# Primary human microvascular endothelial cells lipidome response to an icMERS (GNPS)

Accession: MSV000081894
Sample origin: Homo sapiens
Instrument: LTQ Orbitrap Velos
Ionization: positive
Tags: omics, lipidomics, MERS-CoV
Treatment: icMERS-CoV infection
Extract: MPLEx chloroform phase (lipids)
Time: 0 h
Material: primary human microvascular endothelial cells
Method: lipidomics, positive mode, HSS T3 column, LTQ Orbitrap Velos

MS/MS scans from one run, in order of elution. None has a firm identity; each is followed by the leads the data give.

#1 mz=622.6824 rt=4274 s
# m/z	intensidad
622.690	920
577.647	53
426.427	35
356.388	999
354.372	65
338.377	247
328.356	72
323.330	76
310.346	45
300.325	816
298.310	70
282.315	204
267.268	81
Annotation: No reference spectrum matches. Candidate ion formulas, none certain: C42H88NO+ (score 0.81, explains 86%). Under C42H88NO+: peaks explained: 356.388 C23H50NO+, 338.377 C23H48N+, 300.325 C19H42NO+, 282.315 C19H40N+.

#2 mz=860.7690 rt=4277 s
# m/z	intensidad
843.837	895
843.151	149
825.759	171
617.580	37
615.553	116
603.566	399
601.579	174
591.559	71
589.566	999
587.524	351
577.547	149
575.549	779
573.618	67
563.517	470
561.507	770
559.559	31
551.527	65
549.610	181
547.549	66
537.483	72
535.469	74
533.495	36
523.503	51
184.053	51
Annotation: Tentative composition C54H102NO6+. This scan alone may not settle the call.

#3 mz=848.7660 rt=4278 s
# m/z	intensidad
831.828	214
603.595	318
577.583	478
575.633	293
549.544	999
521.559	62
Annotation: Tentative composition C53H102NO6+.

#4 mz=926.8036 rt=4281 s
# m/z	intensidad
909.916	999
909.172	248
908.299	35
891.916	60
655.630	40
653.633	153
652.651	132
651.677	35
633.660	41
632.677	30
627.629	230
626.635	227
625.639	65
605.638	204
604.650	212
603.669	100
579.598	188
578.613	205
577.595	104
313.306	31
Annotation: Tentative composition C59H106NO6+. What was isolated is the M+2 isotope of that ion.

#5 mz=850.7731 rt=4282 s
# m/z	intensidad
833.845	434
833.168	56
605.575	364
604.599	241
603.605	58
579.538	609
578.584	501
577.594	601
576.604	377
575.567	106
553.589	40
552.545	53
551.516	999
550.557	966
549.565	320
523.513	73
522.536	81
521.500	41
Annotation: The ion is C53H102NO6+. What was isolated is the M+2 isotope of that ion.

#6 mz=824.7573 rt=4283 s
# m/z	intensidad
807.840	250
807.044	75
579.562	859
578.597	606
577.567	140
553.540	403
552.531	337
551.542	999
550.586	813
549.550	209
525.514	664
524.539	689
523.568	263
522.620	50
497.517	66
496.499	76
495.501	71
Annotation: Tentative composition C51H100NO6+. What was isolated is the M+2 isotope of that ion.

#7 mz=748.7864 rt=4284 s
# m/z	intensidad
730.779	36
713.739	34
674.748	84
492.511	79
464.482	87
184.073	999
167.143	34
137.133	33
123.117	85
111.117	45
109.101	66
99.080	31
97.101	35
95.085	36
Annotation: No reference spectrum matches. No confident formula. Fragments with one fitting formula: 123.117 C9H15+, 109.101 C8H13+.

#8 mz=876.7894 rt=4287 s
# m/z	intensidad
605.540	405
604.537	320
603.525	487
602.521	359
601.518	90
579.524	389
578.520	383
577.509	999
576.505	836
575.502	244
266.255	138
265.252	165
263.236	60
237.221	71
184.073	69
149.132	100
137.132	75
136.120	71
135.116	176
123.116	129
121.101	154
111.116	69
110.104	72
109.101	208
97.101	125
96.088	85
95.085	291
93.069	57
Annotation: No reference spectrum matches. No confident formula. Fragments with one fitting formula: 135.116 C10H15+, 123.116 C9H15+, 121.101 C9H13+, 109.101 C8H13+, 95.085 C7H11+.

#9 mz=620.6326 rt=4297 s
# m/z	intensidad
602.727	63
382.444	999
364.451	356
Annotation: The ion is C41H82NO2+. This scan alone may not settle the call.

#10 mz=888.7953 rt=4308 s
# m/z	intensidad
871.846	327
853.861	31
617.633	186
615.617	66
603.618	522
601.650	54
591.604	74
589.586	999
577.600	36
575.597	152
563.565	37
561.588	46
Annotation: The ion is C56H106NO6+. This scan alone may not settle the call. Some main peaks are unassigned, so the spectrum may be mixed.

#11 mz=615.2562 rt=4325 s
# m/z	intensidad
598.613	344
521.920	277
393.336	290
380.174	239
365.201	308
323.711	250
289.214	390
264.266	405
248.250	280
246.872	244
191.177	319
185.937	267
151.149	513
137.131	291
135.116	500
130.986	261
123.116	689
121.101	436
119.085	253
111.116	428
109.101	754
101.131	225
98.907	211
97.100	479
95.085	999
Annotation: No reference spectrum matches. No confident formula. Fragments with one fitting formula: 135.116 C10H15+, 123.116 C9H15+, 109.101 C8H13+, 97.100 C7H13+, 95.085 C7H11+.

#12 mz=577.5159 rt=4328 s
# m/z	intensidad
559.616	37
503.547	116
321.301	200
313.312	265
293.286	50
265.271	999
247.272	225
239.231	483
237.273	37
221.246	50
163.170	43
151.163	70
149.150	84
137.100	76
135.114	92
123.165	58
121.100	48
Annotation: Tentative composition C37H69O4+.

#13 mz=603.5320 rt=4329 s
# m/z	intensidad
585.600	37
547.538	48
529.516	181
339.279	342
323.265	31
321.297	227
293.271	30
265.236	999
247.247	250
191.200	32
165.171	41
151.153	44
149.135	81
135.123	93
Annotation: Tentative composition C39H71O4+. This scan alone may not settle the call.

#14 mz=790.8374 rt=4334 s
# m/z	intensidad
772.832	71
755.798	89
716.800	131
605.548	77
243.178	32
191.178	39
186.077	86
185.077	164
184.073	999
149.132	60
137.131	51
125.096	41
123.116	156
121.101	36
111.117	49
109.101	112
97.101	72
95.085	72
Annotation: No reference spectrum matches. No confident formula. Fragments with one fitting formula: 149.132 C11H17+, 123.116 C9H15+, 109.101 C8H13+, 97.101 C7H13+, 95.085 C7H11+.

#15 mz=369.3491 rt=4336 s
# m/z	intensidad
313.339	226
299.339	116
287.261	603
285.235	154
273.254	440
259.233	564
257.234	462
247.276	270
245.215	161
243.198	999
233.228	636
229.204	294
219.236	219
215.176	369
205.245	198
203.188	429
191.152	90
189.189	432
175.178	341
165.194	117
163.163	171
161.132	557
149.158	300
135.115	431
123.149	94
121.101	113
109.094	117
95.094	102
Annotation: The ion is C27H45+. This scan alone may not settle the call. Some main peaks are unassigned, so the spectrum may be mixed.

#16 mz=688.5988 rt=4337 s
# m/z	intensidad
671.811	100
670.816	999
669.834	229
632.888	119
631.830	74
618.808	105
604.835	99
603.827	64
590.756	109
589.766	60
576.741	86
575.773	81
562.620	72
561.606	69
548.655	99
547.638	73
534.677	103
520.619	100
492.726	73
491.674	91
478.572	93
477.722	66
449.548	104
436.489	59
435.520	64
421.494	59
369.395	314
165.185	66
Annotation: Tentative composition C47H78NO2+. This scan alone may not settle the call.

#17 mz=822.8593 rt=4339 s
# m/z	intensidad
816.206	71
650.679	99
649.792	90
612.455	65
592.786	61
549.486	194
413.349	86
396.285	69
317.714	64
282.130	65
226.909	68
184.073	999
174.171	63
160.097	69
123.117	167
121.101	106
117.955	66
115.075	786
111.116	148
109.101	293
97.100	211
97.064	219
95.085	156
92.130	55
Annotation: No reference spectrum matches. No confident formula. Fragments with one fitting formula: 123.117 C9H15+, 115.075 C6H11O2+, 109.101 C8H13+, 97.100 C7H13+, 95.085 C7H11+.

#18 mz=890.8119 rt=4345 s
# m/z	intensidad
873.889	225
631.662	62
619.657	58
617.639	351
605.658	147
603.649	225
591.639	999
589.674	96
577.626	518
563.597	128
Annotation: Tentative composition C56H108NO6+.

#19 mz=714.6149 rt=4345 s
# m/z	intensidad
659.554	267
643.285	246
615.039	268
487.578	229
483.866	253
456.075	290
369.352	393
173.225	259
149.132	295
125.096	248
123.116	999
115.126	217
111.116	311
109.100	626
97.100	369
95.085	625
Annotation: Fragment formulas: 123.116 C9H15+, 109.100 C8H13+, 95.085 C7H11+. A weak lead: CE 22:6, C49H76O2, [M+NH4]+.
